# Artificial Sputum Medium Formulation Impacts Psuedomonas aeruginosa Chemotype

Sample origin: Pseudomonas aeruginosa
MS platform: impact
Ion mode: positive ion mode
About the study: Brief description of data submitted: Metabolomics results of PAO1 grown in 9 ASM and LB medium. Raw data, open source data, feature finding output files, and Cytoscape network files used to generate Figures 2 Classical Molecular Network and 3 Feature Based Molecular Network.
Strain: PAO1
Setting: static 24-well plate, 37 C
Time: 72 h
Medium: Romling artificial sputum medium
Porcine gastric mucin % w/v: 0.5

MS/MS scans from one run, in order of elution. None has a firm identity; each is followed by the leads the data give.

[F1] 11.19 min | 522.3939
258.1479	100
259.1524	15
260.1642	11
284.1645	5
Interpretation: Ranked ion formulas (unconfirmed): C27H57NO6P+ 0.15. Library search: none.

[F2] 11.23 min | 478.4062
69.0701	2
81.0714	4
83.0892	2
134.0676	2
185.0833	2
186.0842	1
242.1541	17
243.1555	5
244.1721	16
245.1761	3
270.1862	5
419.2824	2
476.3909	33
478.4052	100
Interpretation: Fragments with one fitting formula: 69.0701 C5H9+. Ranked ion formulas (unconfirmed): C30H56NOS+ 0.39. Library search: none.

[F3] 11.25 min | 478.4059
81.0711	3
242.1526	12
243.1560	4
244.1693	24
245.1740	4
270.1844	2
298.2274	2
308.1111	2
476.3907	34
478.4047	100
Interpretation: Fragments with one fitting formula: 81.0711 C6H9+. Ranked ion formulas (unconfirmed): C26H56NO6+ 0.12. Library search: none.
